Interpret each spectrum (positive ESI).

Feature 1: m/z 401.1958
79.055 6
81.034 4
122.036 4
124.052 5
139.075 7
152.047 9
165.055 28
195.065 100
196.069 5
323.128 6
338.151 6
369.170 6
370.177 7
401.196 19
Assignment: Formula candidates: C23H29O6+, score 0.89. Assuming C23H29O6+: fragments: 369.170 C22H25O5+, 323.128 C20H19O4+, 195.065 C10H11O4+, 165.055 C9H9O3+, 139.075 C8H11O2+, 79.055 C6H7+. Collision energy 27.5.

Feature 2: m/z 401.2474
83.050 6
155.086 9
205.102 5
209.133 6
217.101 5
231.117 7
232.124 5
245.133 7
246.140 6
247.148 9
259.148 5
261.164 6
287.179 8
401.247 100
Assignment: Best ion formula, uncertain: C28H33O2+. Confidence 0.81. Collision energy 27.5.
Assigned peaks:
  401.247 C28H33O2+ (precursor)
  287.179 C22H23+ (C6H10O2 lost)
  261.164 C20H21+ (C8H12O2 lost)
  259.148 C20H19+ (C8H14O2 lost)
  247.148 C19H19+ (C9H14O2 lost)
  246.140 C19H18+•
  245.133 C19H17+ (C9H16O2 lost)
  232.124 C18H16+•
  231.117 C18H15+ (C10H18O2 lost)
  217.101 C17H13+ (C11H20O2 lost)
  209.133 C16H17+ (C12H16O2 lost)
  205.102 C16H13+ (C12H20O2 lost)
  155.086 C12H11+
  83.050 C5H7O+

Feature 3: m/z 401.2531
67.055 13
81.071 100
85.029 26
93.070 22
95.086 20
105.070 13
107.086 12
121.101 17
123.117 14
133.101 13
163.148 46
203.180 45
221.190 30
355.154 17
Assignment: Ion C21H37O7+, likely [M+H]+ of C21H36O7; structure open. Confidence 0.86. Collision energy 27.5.
Assigned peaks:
  221.190 C15H25O+ (C6H12O6 lost)
  203.180 C15H23+ (C6H14O7 lost)
  163.148 C12H19+
  133.101 C10H13+
  123.117 C9H15+
  121.101 C9H13+
  107.086 C8H11+
  105.070 C8H9+
  95.086 C7H11+
  93.070 C7H9+
  85.029 C4H5O2+
  81.071 C6H9+
  67.055 C5H7+

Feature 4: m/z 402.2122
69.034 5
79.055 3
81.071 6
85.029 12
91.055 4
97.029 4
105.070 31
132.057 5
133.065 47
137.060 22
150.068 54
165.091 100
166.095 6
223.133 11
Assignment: Ion C19H32NO8+, likely [M+NH4]+ of C19H28O8; structure open. Confidence 0.81. Collision energy 27.5.
Assigned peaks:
  223.133 C13H19O3+ (C6H13NO5 lost)
  165.091 C10H13O2+
  150.068 C9H10O2+•
  137.060 C8H9O2+
  133.065 C9H9O+
  105.070 C8H9+
  85.029 C4H5O2+
  81.071 C6H9+
  69.034 C4H5O+

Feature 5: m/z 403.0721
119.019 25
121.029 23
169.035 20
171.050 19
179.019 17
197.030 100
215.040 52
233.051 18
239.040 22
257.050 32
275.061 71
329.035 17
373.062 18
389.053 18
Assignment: Losses from the precursor: CH2O to 373.062. Formula candidates: C12H19O15+, score 0.89. Assuming C12H19O15+: fragment formulas: 373.062 C11H17O14+, 329.035 C9H13O13+, 275.061 C7H15O11+, 257.050 C7H13O10+, 239.040 C7H11O9+, 233.051 C5H13O10+, 215.040 C5H11O9+, 197.030 C5H9O8+, 179.019 C5H7O7+, 171.050 C4H11O7+, 169.035 C4H9O7+, 121.029 C7H5O2+. Collision energy 27.5.

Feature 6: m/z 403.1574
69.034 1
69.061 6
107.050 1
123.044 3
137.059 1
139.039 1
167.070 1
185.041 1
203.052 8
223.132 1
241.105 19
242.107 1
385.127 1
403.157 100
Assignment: Ion C16H28NaO10+, likely [M+Na]+ of C16H28O10; structure open. Confidence 0.78. Collision energy 27.5.
Assigned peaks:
  403.157 C16H28NaO10+ (precursor)
  241.105 C10H18NaO5+ (C6H10O5 lost)
  203.052 C6H12NaO6+
  185.041 C6H10NaO5+
  167.070 C9H11O3+
  139.039 C7H7O3+
  137.059 C8H9O2+
  123.044 C7H7O2+
  107.050 C7H7O+
  69.034 C4H5O+

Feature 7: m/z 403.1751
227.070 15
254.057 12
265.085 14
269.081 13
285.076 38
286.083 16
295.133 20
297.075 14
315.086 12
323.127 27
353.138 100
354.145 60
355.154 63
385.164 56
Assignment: Tentatively COc1cc2c(c(OC)c1O)-c1c(cc3c(c1OC)OCO3)CC(C)C(C)C2O or a related isomer (C22H26O7, [M+H]+). Likely class: Tannins. Confidence 0.51. Collision energy 27.5.
Structure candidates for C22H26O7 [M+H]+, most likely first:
  COc1cc2c(c(OC)c1O)-c1c(cc3c(c1OC)OCO3)CC(C)C(C)C2O (7%)
  COc1cc2c(c(OC)c1OC)-c1c(cc3c(c1O)OCO3)CC(C)C(C)(O)C2 (6%)
  COc1c(O)cc2c(c1OC)-c1c(cc3c(c1OC)OCO3)CC(C)C(C)(O)C2 (4%)
  something else (83%)
Assigned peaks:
  385.164 C22H25O6+ (H2O lost)
  355.154 C21H23O5+ (CH4O2 lost)
  353.138 C21H21O5+ (CH6O2 lost)
  323.127 C20H19O4+ (C2H8O3 lost)
  315.086 C17H15O6+ (C5H12O lost)
  295.133 C19H19O3+ (C3H8O4 lost)
  285.076 C16H13O5+ (C6H14O2 lost)
  269.081 C16H13O4+ (C6H14O3 lost)
  254.057 C15H10O4+•
  227.070 C14H11O3+ (C8H16O4 lost)

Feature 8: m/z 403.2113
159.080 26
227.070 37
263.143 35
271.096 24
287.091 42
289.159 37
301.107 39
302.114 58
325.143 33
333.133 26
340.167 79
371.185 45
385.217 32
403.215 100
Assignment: [M+H]+ of C23H30O6, probably Schisanhenol, COc1cc2c(c(O)c1OC)-c1c(cc(OC)c(OC)c1OC)CC(C)C(C)C2. Likely class: Tannins. Confidence 0.77. Collision energy 27.5.
Structure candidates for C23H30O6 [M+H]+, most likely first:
  Schisanhenol, COc1cc2c(c(O)c1OC)-c1c(cc(OC)c(OC)c1OC)CC(C)C(C)C2 (77%)
  Gomisin K2, (+)-, COc1cc2c(c(OC)c1OC)-c1c(cc(O)c(OC)c1OC)CC(C)C(C)C2 (8%)
  something else (15%)
Assigned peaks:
  403.215 C23H31O6+ (precursor)
  371.185 C22H27O5+ (CH4O lost)
  340.167 C21H24O4+•
  333.133 C18H21O6+ (C5H10 lost)
  301.107 C17H17O5+ (C6H14O lost)
  289.159 C21H21O+ (C2H10O5 lost)
  287.091 C16H15O5+ (C7H16O lost)
  271.096 C16H15O4+ (C7H16O2 lost)
  227.070 C14H11O3+ (C9H20O3 lost)
  159.080 C11H11O+

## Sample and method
Organism listed for the study: Schisandra chinensis
Acquired on: Q Exactive
Title: Reference metabolome of Schisandra chinensis, several tissues, redundant spectra removed
